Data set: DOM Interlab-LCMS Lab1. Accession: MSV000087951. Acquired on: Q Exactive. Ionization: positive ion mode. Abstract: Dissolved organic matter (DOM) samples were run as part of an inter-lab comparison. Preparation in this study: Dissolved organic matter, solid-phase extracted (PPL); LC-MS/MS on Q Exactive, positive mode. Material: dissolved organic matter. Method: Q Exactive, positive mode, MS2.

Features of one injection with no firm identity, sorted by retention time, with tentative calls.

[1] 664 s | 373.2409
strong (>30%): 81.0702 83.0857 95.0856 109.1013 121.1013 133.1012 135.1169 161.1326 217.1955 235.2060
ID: Candidate ion formulas, none certain: C20H37O4S+, score 0.60. Top candidate: [M+H]+ of C20H36O4S. Under C20H37O4S+: fragments: 235.2060 C16H27O+, 217.1955 C16H25+, 161.1326 C12H17+, 135.1169 C10H15+, 133.1012 C10H13+, 121.1013 C9H13+, 109.1013 C8H13+, 95.0856 C7H11+, 83.0857 C6H11+, 81.0702 C6H9+.

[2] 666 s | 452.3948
strong (>30%): 89.0598 133.0860 239.1491 [C10H23O6+]
medium (5-30%): 151.0963 [C6H15O4+] 177.1125 195.1235 [C8H19O5+]
weak (<5%): 85.1014 95.0859 107.0706 317.9462
ID: Likely CCCCCCCCCCCCCCOCCOCCOCCOCCOCCO or a close isomer (C24H50O6, [M+NH4]+).
Structure candidates for C24H50O6 [M+NH4]+, most likely first: 74% CCCCCCCCCCCCCCOCCOCCOCCOCCOCCO; 26% none of these

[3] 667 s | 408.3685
strong (>30%): 89.0598 133.0861 195.1228 [C8H19O5+] 251.0470
medium (5-30%): 107.0706 [C4H11O3+] 149.0238 151.0965 [C6H15O4+] 177.1123
weak (<5%): 85.1014 327.2188
ID: [M+NH4]+ of C22H46O5; a weak lead is 2-[2-[2-(2-tetradecoxyethoxy)ethoxy]ethoxy]ethanol, CCCCCCCCCCCCCCOCCOCCOCCOCCO or something close to it. Likely class: Organooxygen compounds.
Structure candidates for C22H46O5 [M+NH4]+, most likely first: 61% 2-[2-[2-(2-tetradecoxyethoxy)ethoxy]ethoxy]ethanol, CCCCCCCCCCCCCCOCCOCCOCCOCCO; 39% none of these

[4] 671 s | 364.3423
strong (>30%): 89.0598 151.0967 [C6H15O4+]
medium (5-30%): 133.0862
weak (<5%): 85.1014 107.0704 [C4H11O3+] 317.9683
ID: [M+NH4]+ of C20H42O4; a weak lead is 2-[2-(2-tetradecoxyethoxy)ethoxy]ethanol, CCCCCCCCCCCCCCOCCOCCOCCO or something close to it.
Structure candidates for C20H42O4 [M+NH4]+, most likely first: 60% 2-[2-(2-tetradecoxyethoxy)ethoxy]ethanol, CCCCCCCCCCCCCCOCCOCCOCCO; 40% none of these

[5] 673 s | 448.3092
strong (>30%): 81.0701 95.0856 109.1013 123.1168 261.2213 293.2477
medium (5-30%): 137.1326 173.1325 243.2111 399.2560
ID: Candidate ion formulas, none certain: C23H46NO5S+, score 0.72. Under C23H46NO5S+: fragments: 399.2560 C22H39O4S+, 293.2477 C19H33O2+, 243.2111 C18H27+, 173.1325 C13H17+, 137.1326 C10H17+, 123.1168 C9H15+, 109.1013 C8H13+, 95.0856 C7H11+, 81.0701 C6H9+.

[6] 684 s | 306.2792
strong (>30%): 110.0601 [C6H8NO+ (C14H28 lost)] 306.2794 [C20H36NO+ precursor]
medium (5-30%): 124.0763 [C7H10NO+ (C13H26 lost)]
weak (<5%): 91.0597
ID: C20H36NO+; most likely C20H35NO as [M+H]+. No structure assigned.
Structure candidates for C20H35NO [M+H]+, most likely first: 9% 4-tetradecoxyaniline, CCCCCCCCCCCCCCOc1ccc(N)cc1; 8% 2-tetradecoxyaniline, CCCCCCCCCCCCCCOc1ccccc1N; 83% none of these

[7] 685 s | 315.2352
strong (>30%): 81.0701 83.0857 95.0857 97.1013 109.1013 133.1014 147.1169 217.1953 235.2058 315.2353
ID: Candidate ion formulas, none certain: C18H35O2S+, score 0.89. Under C18H35O2S+: fragments: 235.2058 C16H27O+, 217.1953 C16H25+, 147.1169 C11H15+, 133.1014 C10H13+, 109.1013 C8H13+, 97.1013 C7H13+, 95.0857 C7H11+, 83.0857 C6H11+, 81.0701 C6H9+.

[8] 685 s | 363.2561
strong (>30%): 149.0235
medium (5-30%): 81.0701 [C6H9+] 83.0860 [C6H11+] 95.0857 [C7H11+] 97.1015 [C7H13+] 217.1952 [C16H25+ (C3H14O4S lost)] 235.2054 [C16H27O+ (C3H12O3S lost)] 299.2577 [C18H35O3+ (CH4OS lost)] 331.2623 363.2575 [C19H39O4S+ precursor]
ID: Best ion formula, uncertain: C19H39O4S+. This spectrum alone may not be enough to confirm it.

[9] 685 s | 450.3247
strong (>30%): 81.0701 [C6H9+] 95.0856 [C7H11+] 245.2266 [C18H29+] 263.2371 401.2723 [C22H41O4S+ (CH7NO lost)]
medium (5-30%): 83.0858 [C6H11+] 97.1013 [C7H13+] 109.1012 [C8H13+] 133.1011 [C10H13+] 295.2636 [C19H35O2+ (C4H13NO3S lost)]
ID: Best ion formula, uncertain: C23H48NO5S+.

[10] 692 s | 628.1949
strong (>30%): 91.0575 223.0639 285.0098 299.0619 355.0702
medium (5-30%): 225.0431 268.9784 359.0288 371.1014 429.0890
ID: Likely siloxane background ion.

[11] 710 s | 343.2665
strong (>30%): 81.0701 [C6H9+] 83.0857 [C6H11+] 95.0857 [C7H11+] 97.1014 [C7H13+] 109.1013 [C8H13+] 119.0856 [C9H11+] 133.1012 [C10H13+] 245.2268 [C18H29+ (C2H10O2S lost)] 263.2378 [C18H31O+ (C2H8OS lost)] 343.2668 [C20H39O2S+ precursor]
ID: Best ion formula, uncertain: C20H39O2S+.

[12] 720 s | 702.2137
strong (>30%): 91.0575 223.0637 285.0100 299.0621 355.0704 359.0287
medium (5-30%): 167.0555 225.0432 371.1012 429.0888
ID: Likely siloxane background ion.

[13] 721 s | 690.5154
strong (>30%): 482.4573 [C30H60NO3+]
medium (5-30%): 81.0701 [C6H9+] 95.0857 [C7H11+] 216.1961 [C12H26NO2+] 266.2846 [C18H36N+] 284.2951 [C18H38NO+] 464.4464 [C30H58NO2+] 500.4680 [C30H62NO4+ (C7H10O6 lost)]
weak (<5%): 97.1012 254.2846 [C17H36N+]
ID: Likely the lipid HexCer 31:1;O4 (C37H71NO10, [M+H]+).

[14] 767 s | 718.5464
strong (>30%): 510.4885 [C32H64NO3+]
medium (5-30%): 81.0701 [C6H9+] 95.0857 [C7H11+] 244.2272 [C14H30NO2+] 266.2846 [C18H36N+] 284.2950 [C18H38NO+] 492.4784 [C32H62NO2+] 528.4985 [C32H66NO4+ (C7H10O6 lost)]
weak (<5%): 97.1013 254.2841
ID: C39H76NO10+; most likely C39H75NO10 as [M+H]+. No structure assigned. Likely class: Sphingolipids.
Structure candidates for C39H75NO10 [M+H]+, most likely first: 16% CCCCCCCCCCCCCCCC(O)C(COC1OC(C(=O)OC)C(O)C(O)C1O)NC(=O)C(O)CCCCCCCCCCCC; 84% none of these

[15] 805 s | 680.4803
strong (>30%): 439.2038 [C26H32O4P+] 495.2661 [C30H40O4P+ (C12H27N lost)] 551.3290 [C34H48O4P+ (C8H19N lost)] 607.3914 [C38H56O4P+ (C4H11N lost)]
medium (5-30%): 327.0764 383.1407 [C22H24O4P+] 663.4521
weak (<5%): 318.0201 318.0565 532.3983
ID: Likely Tris(2,4-di-tert-butylphenyl)phosphate, CC(C)(C)c1ccc(OP(=O)(Oc2ccc(C(C)(C)C)cc2C(C)(C)C)Oc2ccc(C(C)(C)C)cc2C(C)(C)C)c(C(C)(C)C)c1 (C42H63O4P, [M+NH4]+).
Structure candidates for C42H63O4P [M+NH4]+, most likely first: 84% Tris(2,4-di-tert-butylphenyl)phosphate, CC(C)(C)c1ccc(OP(=O)(Oc2ccc(C(C)(C)C)cc2C(C)(C)C)Oc2ccc(C(C)(C)C)cc2C(C)(C)C)c(C(C)(C)C)c1; 16% none of these

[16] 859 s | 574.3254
strong (>30%): 313.2737 [C19H37O3+]
medium (5-30%): 81.0701 [C6H9+] 83.0857 [C6H11+] 85.1013 [C6H13+] 95.0856 [C7H11+] 109.1012 [C8H13+] 123.1168 [C9H15+] 239.2370 [C16H31O+] 257.2476 [C16H33O2+] 331.2843 [C19H39O4+]
ID: Tentatively the lipid SQMG 16:0 (C25H48O11S, [M+NH4]+).

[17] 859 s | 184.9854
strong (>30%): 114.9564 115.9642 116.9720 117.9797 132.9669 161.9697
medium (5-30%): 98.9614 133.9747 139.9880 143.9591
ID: Likely inorganic or metal-containing ion.

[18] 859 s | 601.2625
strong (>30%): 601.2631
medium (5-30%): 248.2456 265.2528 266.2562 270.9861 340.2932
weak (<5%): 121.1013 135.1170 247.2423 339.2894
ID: Small ions: 135.1170 C10H15+, 121.1013 C9H13+.

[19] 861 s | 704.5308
strong (>30%): 510.4882 [C32H64NO3+ (C6H10O7 lost)]
medium (5-30%): 95.0856 [C7H11+] 244.2274 [C14H30NO2+] 254.2851 [C17H36N+] 266.2844 [C18H36N+] 284.2950 [C18H38NO+] 492.4778 [C32H62NO2+] 528.4987 [C32H66NO4+ (C6H8O6 lost)]
weak (<5%): 81.0704 [C6H9+] 109.1015 [C8H13+]
ID: [M+H]+ of C38H73NO10; a weak lead is Alpha-Galactouronosylceramide II, CCCCCCCCCCCCCCCC(O)C(COC1OC(C(=O)O)C(O)C(O)C1O)NC(=O)C(O)CCCCCCCCCCCC or something close to it. Likely class: Sphingolipids.
Structure candidates for C38H73NO10 [M+H]+, most likely first: 40% Alpha-Galactouronosylceramide II, CCCCCCCCCCCCCCCC(O)C(COC1OC(C(=O)O)C(O)C(O)C1O)NC(=O)C(O)CCCCCCCCCCCC; 60% none of these

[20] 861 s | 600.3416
strong (>30%): 121.1013 [C9H13+] 135.1170 [C10H15+] 247.2423 [C18H31+] 265.2530 [C18H33O+] 339.2898 [C21H39O3+]
medium (5-30%): 81.0701 [C6H9+] 95.0856 [C7H11+] 97.1013 [C7H13+] 109.1012 [C8H13+] 357.3000 [C21H41O4+]
ID: Tentatively the lipid SQMG 18:1 (C27H50O11S, [M+NH4]+).

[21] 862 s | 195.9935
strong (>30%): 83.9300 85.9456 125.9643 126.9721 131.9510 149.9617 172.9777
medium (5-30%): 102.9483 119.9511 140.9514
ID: Likely inorganic or metal-containing ion.

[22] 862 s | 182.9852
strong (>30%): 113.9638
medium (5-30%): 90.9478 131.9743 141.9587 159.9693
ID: Likely inorganic or metal-containing ion.

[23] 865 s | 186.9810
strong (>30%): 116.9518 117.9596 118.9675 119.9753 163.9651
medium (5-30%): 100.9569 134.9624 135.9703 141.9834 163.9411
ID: Likely inorganic or metal-containing ion.

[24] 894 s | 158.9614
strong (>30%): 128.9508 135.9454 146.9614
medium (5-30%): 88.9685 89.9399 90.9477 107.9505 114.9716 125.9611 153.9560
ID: Likely inorganic or metal-containing ion.
